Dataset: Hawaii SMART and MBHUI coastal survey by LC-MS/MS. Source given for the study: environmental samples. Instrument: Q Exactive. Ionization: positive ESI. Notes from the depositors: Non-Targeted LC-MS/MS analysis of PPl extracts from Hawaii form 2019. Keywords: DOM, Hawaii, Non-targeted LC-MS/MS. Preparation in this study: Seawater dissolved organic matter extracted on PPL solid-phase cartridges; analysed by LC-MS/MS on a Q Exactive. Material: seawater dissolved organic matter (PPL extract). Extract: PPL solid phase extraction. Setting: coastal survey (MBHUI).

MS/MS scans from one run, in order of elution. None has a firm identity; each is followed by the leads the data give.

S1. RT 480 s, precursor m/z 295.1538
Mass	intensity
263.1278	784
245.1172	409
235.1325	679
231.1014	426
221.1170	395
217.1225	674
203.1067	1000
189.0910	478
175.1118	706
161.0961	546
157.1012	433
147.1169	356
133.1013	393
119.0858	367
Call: Ion C16H23O5+, likely [M+H]+ of C16H22O5; structure open.
Assigned peaks: 119.0858: C9H11+; 133.1013: C10H13+; 147.1169: C11H15+; 157.1012: C12H13+; 161.0961: C11H13O+; 175.1118: C12H15O+; 189.0910: C12H13O2+; 203.1067: C13H15O2+; 217.1225: C14H17O2+; 221.1170: C13H17O3+; 231.1014: C14H15O3+; 245.1172: C15H17O3+; 263.1278: C15H19O4+

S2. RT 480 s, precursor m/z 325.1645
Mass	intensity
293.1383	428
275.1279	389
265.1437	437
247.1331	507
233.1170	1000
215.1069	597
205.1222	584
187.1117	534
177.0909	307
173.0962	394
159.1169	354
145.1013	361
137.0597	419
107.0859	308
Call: Ion C17H25O6+, likely [M+H]+ of C17H24O6; structure open.
Assigned peaks: 107.0859: C8H11+; 137.0597: C8H9O2+; 145.1013: C11H13+; 159.1169: C12H15+; 173.0962: C12H13O+; 177.0909: C11H13O2+; 187.1117: C13H15O+; 205.1222: C13H17O2+; 215.1069: C14H15O2+; 233.1170: C14H17O3+; 247.1331: C15H19O3+; 265.1437: C15H21O4+; 275.1279: C16H19O4+; 293.1383: C16H21O5+

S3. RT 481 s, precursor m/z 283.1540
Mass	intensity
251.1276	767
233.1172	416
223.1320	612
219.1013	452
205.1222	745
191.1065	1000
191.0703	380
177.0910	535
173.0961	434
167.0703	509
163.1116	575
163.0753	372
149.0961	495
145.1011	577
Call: Ion C15H23O5+, likely [M+H]+ of C15H22O5; structure open.
Assigned peaks: 145.1011: C11H13+; 149.0961: C10H13O+; 163.0753: C10H11O2+; 163.1116: C11H15O+; 167.0703: C9H11O3+; 173.0961: C12H13O+; 177.0910: C11H13O2+; 191.1065: C12H15O2+; 205.1222: C13H17O2+; 219.1013: C13H15O3+; 233.1172: C14H17O3+

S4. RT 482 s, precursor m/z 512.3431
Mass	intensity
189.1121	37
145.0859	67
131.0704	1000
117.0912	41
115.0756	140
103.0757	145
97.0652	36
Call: Best ion formula, uncertain: C24H50NO10+.
Assigned peaks: 103.0757: C5H11O2+; 115.0756: C6H11O2+; 117.0912: C6H13O2+; 131.0704: C6H11O3+; 145.0859: C7H13O3+

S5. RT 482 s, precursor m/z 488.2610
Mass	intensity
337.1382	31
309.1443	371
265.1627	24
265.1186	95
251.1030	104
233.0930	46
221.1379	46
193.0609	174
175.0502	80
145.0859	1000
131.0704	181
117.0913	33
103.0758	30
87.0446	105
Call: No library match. Formula: undetermined. Small ions: 145.0859 C7H13O3+, 131.0704 C6H11O3+, 87.0446 C4H7O2+.

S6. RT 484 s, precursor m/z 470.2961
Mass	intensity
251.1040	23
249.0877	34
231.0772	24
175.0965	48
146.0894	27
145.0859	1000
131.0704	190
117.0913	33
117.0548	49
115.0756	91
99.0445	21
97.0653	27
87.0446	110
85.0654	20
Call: Ion C21H44NO10+, likely [M+NH4]+ of C21H40O10; structure open.
Assigned peaks: 87.0446: C4H7O2+; 115.0756: C6H11O2+; 117.0548: C5H9O3+; 131.0704: C6H11O3+; 145.0859: C7H13O3+; 175.0965: C8H15O4+
Possible structures for C21H40O10 [M+NH4]+ (probability): C=COCCOCCOCCOCCOCCOCCOCCOCCC(=O)OCC 19%; not listed 81%

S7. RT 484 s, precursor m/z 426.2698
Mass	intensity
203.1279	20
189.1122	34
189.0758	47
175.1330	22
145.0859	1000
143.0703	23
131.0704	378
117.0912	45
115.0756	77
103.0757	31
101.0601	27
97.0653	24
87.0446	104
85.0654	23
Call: Ion C19H40NO9+, likely [M+NH4]+ of C19H36O9; structure open.
Assigned peaks: 87.0446: C4H7O2+; 115.0756: C6H11O2+; 117.0912: C6H13O2+; 131.0704: C6H11O3+; 145.0859: C7H13O3+; 189.0758: C8H13O5+

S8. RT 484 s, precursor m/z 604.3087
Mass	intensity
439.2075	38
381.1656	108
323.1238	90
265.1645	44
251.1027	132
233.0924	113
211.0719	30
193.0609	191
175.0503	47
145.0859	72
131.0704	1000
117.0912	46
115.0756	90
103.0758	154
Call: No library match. Formula: undetermined. Small ions: 145.0859 C7H13O3+, 131.0704 C6H11O3+, 115.0756 C6H11O2+, 103.0758 C5H11O2+.

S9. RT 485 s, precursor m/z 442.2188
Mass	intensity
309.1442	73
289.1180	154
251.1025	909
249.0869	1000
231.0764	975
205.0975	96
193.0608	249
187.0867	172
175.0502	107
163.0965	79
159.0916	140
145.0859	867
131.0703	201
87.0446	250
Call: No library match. Formula: undetermined. Small ions: 131.0703 C6H11O3+, 87.0446 C4H7O2+.

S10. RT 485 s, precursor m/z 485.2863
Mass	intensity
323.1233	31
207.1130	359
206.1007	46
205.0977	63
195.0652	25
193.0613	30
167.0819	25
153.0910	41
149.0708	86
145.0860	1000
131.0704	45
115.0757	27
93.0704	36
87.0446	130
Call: Best ion formula, uncertain: C22H46O9P+. The call may need more than this one scan.
Assigned peaks: 87.0446: C4H7O2+; 131.0704: C6H11O3+; 145.0860: C7H13O3+; 153.0910: C9H13O2+

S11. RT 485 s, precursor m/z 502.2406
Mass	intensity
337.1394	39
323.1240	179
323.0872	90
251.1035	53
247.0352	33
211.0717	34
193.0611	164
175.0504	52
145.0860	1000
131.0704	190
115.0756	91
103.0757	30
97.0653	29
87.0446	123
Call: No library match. Formula: undetermined. Small ions: 145.0860 C7H13O3+, 131.0704 C6H11O3+, 115.0756 C6H11O2+, 87.0446 C4H7O2+.

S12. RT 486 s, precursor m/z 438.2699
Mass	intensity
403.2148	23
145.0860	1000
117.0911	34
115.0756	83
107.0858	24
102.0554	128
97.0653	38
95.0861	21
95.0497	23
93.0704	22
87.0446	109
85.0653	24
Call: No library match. Ranked ion formulas (unconfirmed): C20H40NO9+ (score 0.82, explains 90%). Under C20H40NO9+: fragment formulas: 145.0860 C7H13O3+, 115.0756 C6H11O2+, 87.0446 C4H7O2+.

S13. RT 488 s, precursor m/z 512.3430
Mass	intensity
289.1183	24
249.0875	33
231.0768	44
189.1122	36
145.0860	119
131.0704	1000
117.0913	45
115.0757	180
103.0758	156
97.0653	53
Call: Best ion formula, uncertain: C24H50NO10+.
Assigned peaks: 97.0653: C6H9O+; 103.0758: C5H11O2+; 115.0757: C6H11O2+; 117.0913: C6H13O2+; 131.0704: C6H11O3+; 145.0860: C7H13O3+

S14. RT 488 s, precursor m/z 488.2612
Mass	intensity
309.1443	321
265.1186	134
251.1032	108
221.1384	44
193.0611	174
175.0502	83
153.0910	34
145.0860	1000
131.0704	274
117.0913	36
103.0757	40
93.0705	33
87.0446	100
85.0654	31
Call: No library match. Formula: undetermined. Small ions: 145.0860 C7H13O3+, 131.0704 C6H11O3+, 87.0446 C4H7O2+.

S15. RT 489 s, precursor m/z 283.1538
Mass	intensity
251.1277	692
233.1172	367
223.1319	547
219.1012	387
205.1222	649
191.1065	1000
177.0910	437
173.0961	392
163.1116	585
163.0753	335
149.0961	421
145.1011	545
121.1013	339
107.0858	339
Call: Ion C15H23O5+, likely [M+H]+ of C15H22O5; structure open.
Assigned peaks: 107.0858: C8H11+; 121.1013: C9H13+; 145.1011: C11H13+; 149.0961: C10H13O+; 163.0753: C10H11O2+; 163.1116: C11H15O+; 173.0961: C12H13O+; 177.0910: C11H13O2+; 191.1065: C12H15O2+; 205.1222: C13H17O2+; 233.1172: C14H17O3+; 251.1277: C14H19O4+
